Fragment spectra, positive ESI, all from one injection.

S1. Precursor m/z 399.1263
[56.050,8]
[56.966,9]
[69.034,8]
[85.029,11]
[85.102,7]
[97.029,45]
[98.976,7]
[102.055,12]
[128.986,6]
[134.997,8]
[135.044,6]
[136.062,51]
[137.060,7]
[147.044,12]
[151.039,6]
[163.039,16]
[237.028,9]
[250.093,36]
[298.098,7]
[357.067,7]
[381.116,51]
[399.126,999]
Losses from the precursor: H2O to 381.116. Fragments with one fitting formula: 136.062 C5H6N5+, 102.055 C4H8NO2+, 97.029 C5H5O2+, 85.102 C6H13+. Commonly read as 136.062 (protonated adenine), though other structures fit. Energy setting: 27.5.

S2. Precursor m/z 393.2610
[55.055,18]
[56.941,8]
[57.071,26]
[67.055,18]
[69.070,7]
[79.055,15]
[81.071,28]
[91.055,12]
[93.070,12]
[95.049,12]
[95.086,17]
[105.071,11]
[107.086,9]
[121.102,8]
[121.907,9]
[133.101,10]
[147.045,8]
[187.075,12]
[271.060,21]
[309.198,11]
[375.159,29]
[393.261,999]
Fragments with one fitting formula: 133.101 C10H13+, 107.086 C8H11+, 105.071 C8H9+, 95.086 C7H11+, 95.049 C6H7O+, 93.070 C7H9+, 91.055 C7H7+, 69.070 C5H9+. Commonly read as 91.055 (benzyl or tropylium), though other structures fit. Energy setting: 27.5.

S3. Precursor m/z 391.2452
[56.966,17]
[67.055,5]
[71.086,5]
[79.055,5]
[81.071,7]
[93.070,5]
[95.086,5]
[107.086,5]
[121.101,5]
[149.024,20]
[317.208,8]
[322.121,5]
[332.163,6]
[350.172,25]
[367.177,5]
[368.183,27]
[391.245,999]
C21H36NaO5+; most likely C21H36O5 as [M+Na]+. No structure assigned. Energy setting: 27.5.

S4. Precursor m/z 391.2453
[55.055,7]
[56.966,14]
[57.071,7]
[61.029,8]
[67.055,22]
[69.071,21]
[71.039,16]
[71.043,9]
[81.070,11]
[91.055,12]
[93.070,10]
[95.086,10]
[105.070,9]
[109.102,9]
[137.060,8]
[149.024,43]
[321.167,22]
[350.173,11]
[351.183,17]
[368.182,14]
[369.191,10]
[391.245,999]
C21H36NaO5+; most likely C21H36O5 as [M+Na]+. No structure assigned. (p = 0.72). Energy setting: 27.5.
Assigned peaks: m/z 391.245 C21H36NaO5+ precursor; m/z 321.167 C16H26NaO5+; m/z 149.024 C8H5O3+; m/z 137.060 C8H9O2+; m/z 109.102 C8H13+; m/z 105.070 C8H9+; m/z 95.086 C7H11+; m/z 93.070 C7H9+; m/z 91.055 C7H7+; m/z 81.070 C6H9+; m/z 69.071 C5H9+; m/z 67.055 C5H7+; m/z 61.029 C2H5O2+; m/z 55.055 C4H7+

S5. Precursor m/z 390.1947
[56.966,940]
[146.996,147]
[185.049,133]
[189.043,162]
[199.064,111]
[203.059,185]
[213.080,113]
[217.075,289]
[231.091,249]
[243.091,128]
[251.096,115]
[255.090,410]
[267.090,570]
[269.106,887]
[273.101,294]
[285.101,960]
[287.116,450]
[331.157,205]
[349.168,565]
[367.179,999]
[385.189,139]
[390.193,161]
Reads as metal adduct ion. (p = 0.69). Energy setting: 27.5.

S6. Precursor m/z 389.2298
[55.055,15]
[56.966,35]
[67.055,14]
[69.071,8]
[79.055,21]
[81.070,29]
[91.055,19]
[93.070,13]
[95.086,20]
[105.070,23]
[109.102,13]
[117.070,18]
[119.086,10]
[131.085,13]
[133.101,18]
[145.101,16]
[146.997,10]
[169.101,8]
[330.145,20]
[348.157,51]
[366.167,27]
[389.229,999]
C21H34NaO5+; most likely C21H34O5 as [M+Na]+. No structure assigned. (p = 0.94). Energy setting: 27.5.
Candidates for C21H34O5 [M+Na]+, with the chance of each: 33% CC12CCC(O)CC1CCC1C2C(O)CC2(C)C1CCC2(O)C(=O)CO; 5% CCCCCC(O)C=CC1C(O)CC2OC(=CCCCC(=O)OC)CC21; 4% CCC=CCC=CCC1C(O)CC(O)C1C=CC(O)CCCC(=O)OC; 58% other
Assigned peaks: m/z 389.229 C21H34NaO5+ precursor; m/z 169.101 C13H13+; m/z 145.101 C11H13+; m/z 133.101 C10H13+; m/z 131.085 C10H11+; m/z 119.086 C9H11+; m/z 117.070 C9H9+; m/z 109.102 C8H13+; m/z 105.070 C8H9+; m/z 95.086 C7H11+; m/z 93.070 C7H9+; m/z 91.055 C7H7+; m/z 81.070 C6H9+; m/z 79.055 C6H7+; m/z 69.071 C5H9+; m/z 67.055 C5H7+; m/z 55.055 C4H7+

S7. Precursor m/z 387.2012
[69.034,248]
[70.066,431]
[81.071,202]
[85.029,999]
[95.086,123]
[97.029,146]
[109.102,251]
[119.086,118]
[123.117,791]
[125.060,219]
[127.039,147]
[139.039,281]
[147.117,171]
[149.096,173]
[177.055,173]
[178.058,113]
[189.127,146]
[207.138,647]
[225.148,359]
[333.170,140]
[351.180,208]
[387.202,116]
Losses from the precursor: 2 H2O to 351.180, 3 H2O to 333.170, C6H10O5 to 225.148, C6H12O6 to 207.138. Fragments with one fitting formula: 149.096 C10H13O+, 147.117 C11H15+, 139.039 C7H7O3+, 127.039 C6H7O3+, 125.060 C7H9O2+, 123.117 C9H15+, 119.086 C9H11+, 109.102 C8H13+, 97.029 C5H5O2+, 95.086 C7H11+, 85.029 C4H5O2+. Energy setting: 27.5.

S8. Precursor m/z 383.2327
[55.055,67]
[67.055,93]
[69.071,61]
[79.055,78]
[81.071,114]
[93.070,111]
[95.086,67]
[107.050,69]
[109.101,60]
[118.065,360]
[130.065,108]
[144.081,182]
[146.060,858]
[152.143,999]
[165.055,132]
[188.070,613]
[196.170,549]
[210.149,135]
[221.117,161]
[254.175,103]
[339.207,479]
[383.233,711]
C23H31N2O3+; most likely C23H30N2O3 as [M+H]+. No structure assigned. (p = 0.88). Energy setting: 27.5.
Assigned peaks: m/z 383.233 C23H31N2O3+ precursor; m/z 339.207 C21H27N2O2+; m/z 254.175 C14H24NO3+; m/z 221.117 C13H17O3+; m/z 210.149 C12H20NO2+; m/z 196.170 C12H22NO+; m/z 188.070 C11H10NO2+; m/z 165.055 C9H9O3+; m/z 152.143 C10H18N+; m/z 146.060 C9H8NO+; m/z 144.081 C10H10N+; m/z 130.065 C9H8N+; m/z 118.065 C8H8N+; m/z 109.101 C8H13+; m/z 107.050 C7H7O+; m/z 95.086 C7H11+; m/z 93.070 C7H9+; m/z 81.071 C6H9+; m/z 79.055 C6H7+; m/z 69.071 C5H9+; m/z 67.055 C5H7+; m/z 55.055 C4H7+

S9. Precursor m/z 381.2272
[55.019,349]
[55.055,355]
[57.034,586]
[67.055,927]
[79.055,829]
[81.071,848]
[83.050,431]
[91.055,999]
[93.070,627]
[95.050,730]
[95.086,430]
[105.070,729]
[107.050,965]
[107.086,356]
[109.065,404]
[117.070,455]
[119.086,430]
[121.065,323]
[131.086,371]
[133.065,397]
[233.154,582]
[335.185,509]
Ion formula probably C21H33O6+. (p = 0.78). Energy setting: 27.5.
Assigned peaks: m/z 335.185 C19H27O5+; m/z 233.154 C15H21O2+; m/z 133.065 C9H9O+; m/z 131.086 C10H11+; m/z 121.065 C8H9O+; m/z 119.086 C9H11+; m/z 117.070 C9H9+; m/z 109.065 C7H9O+; m/z 107.086 C8H11+; m/z 107.050 C7H7O+; m/z 105.070 C8H9+; m/z 95.086 C7H11+; m/z 95.050 C6H7O+; m/z 93.070 C7H9+; m/z 91.055 C7H7+; m/z 83.050 C5H7O+; m/z 81.071 C6H9+; m/z 79.055 C6H7+; m/z 67.055 C5H7+; m/z 57.034 C3H5O+; m/z 55.055 C4H7+; m/z 55.019 C3H3O+

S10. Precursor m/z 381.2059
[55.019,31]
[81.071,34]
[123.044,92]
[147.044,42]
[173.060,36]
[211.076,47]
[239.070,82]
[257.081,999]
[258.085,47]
[M+H]+ of C24H28O4; a weak lead is Chlorophorin, CC(C)=CCCC(C)=CCc1c(O)cc(C=Cc2ccc(O)cc2O)cc1O or something close to it. (p = 0.50). Energy setting: 27.5.
Candidates for C24H28O4 [M+H]+, with the chance of each: 22% Chlorophorin, CC(C)=CCCC(C)=CCc1c(O)cc(C=Cc2ccc(O)cc2O)cc1O; 78% other
Assigned peaks: m/z 257.081 C15H13O4+; m/z 239.070 C15H11O3+; m/z 211.076 C14H11O2+; m/z 147.044 C9H7O2+; m/z 123.044 C7H7O2+

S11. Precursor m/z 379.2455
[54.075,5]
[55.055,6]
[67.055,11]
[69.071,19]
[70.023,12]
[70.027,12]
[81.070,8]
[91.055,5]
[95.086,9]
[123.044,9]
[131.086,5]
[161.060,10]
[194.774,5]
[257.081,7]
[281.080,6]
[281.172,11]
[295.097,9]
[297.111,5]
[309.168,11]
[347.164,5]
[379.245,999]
C20H36NaO5+; most likely C20H36O5 as [M+Na]+. No structure assigned. (p = 0.84). Energy setting: 27.5.
Candidates for C20H36O5 [M+Na]+, with the chance of each: 19% PGF1alpha (LMFA03010137), CCCCCC(O)C=CC1C(O)CC(O)C1CCCCCCC(=O)O; 7% 13,14-dihydro Prostaglandin E1, CCCCCC(O)CCC1C(O)CC(=O)C1CCCCCCC(=O)O; 74% other
Assigned peaks: m/z 379.245 C20H36NaO5+ precursor; m/z 309.168 C15H26NaO5+; m/z 281.172 C14H26NaO4+; m/z 161.060 C10H9O2+; m/z 131.086 C10H11+; m/z 123.044 C7H7O2+; m/z 95.086 C7H11+; m/z 91.055 C7H7+; m/z 81.070 C6H9+; m/z 69.071 C5H9+; m/z 67.055 C5H7+; m/z 55.055 C4H7+

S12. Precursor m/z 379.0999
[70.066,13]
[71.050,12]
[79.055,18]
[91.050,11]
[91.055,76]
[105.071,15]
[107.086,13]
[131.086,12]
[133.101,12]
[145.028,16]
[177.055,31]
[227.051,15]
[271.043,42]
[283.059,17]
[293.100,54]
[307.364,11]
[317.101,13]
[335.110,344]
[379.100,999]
[M+Na]+ of C16H20O9; a weak lead is O=C(O)CC(=O)OCC1OC(OCc2ccccc2)C(O)C(O)C1O or something close to it. (p = 0.51). Energy setting: 27.5.
Candidates for C16H20O9 [M+Na]+, with the chance of each: 51% O=C(O)CC(=O)OCC1OC(OCc2ccccc2)C(O)C(O)C1O; 49% other
Assigned peaks: m/z 379.100 C16H20NaO9+ precursor; m/z 335.110 C15H20NaO7+; m/z 293.100 C13H18NaO6+; m/z 271.043 C9H12NaO8+; m/z 177.055 C10H9O3+; m/z 145.028 C9H5O2+; m/z 105.071 C8H9+; m/z 91.055 C7H7+; m/z 79.055 C6H7+

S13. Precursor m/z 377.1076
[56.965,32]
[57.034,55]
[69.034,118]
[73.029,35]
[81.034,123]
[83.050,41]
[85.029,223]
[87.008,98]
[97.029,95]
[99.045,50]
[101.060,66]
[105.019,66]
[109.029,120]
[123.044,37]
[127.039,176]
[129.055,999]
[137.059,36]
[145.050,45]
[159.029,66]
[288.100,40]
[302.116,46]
[M+H]+ of C15H20O11; a weak lead is Furaneol 4-(6-malonylglucoside), CC1=C(OC2OC(COC(=O)CC(=O)O)C(O)C(O)C2O)C(=O)C(C)O1 or something close to it. (p = 0.51). Energy setting: 27.5.
Candidates for C15H20O11 [M+H]+, with the chance of each: 51% Furaneol 4-(6-malonylglucoside), CC1=C(OC2OC(COC(=O)CC(=O)O)C(O)C(O)C2O)C(=O)C(C)O1; 5% CC1=C(OC2OC(COC(=O)CC(=O)O)C(O)C(O)C2O)OC(C)C1=O; 44% other
Assigned peaks: m/z 159.029 C6H7O5+; m/z 145.050 C6H9O4+; m/z 129.055 C6H9O3+; m/z 127.039 C6H7O3+; m/z 109.029 C6H5O2+; m/z 105.019 C3H5O4+; m/z 101.060 C5H9O2+; m/z 99.045 C5H7O2+; m/z 97.029 C5H5O2+; m/z 87.008 C3H3O3+; m/z 85.029 C4H5O2+; m/z 83.050 C5H7O+; m/z 81.034 C5H5O+; m/z 69.034 C4H5O+; m/z 57.034 C3H5O+

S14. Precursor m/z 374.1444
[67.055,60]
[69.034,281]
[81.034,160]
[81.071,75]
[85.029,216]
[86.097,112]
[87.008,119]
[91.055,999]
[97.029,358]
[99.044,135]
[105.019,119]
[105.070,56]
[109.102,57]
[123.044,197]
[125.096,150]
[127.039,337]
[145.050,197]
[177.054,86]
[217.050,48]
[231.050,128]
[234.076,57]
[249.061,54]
[M+NH4]+ of C16H20O9; a weak lead is O=C(O)CC(=O)OCC1OC(OCc2ccccc2)C(O)C(O)C1O or something close to it. Likely class: Organooxygen compounds. (p = 0.51). Energy setting: 27.5.
Candidates for C16H20O9 [M+NH4]+, with the chance of each: 51% O=C(O)CC(=O)OCC1OC(OCc2ccccc2)C(O)C(O)C1O; 49% other
Assigned peaks: m/z 249.061 C9H13O8+; m/z 231.050 C9H11O7+; m/z 177.054 C10H9O3+; m/z 145.050 C6H9O4+; m/z 127.039 C6H7O3+; m/z 125.096 C8H13O+; m/z 123.044 C7H7O2+; m/z 109.102 C8H13+; m/z 105.070 C8H9+; m/z 105.019 C3H5O4+; m/z 99.044 C5H7O2+; m/z 97.029 C5H5O2+; m/z 91.055 C7H7+; m/z 87.008 C3H3O3+; m/z 85.029 C4H5O2+; m/z 81.071 C6H9+; m/z 81.034 C5H5O+; m/z 69.034 C4H5O+; m/z 67.055 C5H7+

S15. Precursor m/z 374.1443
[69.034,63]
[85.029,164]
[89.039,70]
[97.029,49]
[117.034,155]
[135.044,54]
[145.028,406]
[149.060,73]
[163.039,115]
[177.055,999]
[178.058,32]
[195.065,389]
[M+NH4]+ of C16H20O9; a weak lead is COc1cc(C=CC(=O)O)ccc1OC1OC(CO)C(O)C(O)C1O or something close to it. Likely class: Organooxygen compounds. (p = 0.61). Energy setting: 27.5.
Candidates for C16H20O9 [M+NH4]+, with the chance of each: 61% COc1cc(C=CC(=O)O)ccc1OC1OC(CO)C(O)C(O)C1O; 12% Feruloyl Hexoside, COc1cc(C=CC(=O)OC2OC(CO)C(O)C(O)C2O)ccc1O; 27% other
Assigned peaks: m/z 195.065 C10H11O4+; m/z 177.055 C10H9O3+; m/z 163.039 C9H7O3+; m/z 149.060 C9H9O2+; m/z 145.028 C9H5O2+; m/z 135.044 C8H7O2+; m/z 117.034 C8H5O+; m/z 97.029 C5H5O2+; m/z 89.039 C7H5+; m/z 85.029 C4H5O2+; m/z 69.034 C4H5O+

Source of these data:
Organism listed for the study: Artocarpus heterophyllus
Instrument: Q Exactive
Dataset: Reference metabolome of Artocarpus heterophyllus, several tissues, redundant spectra removed
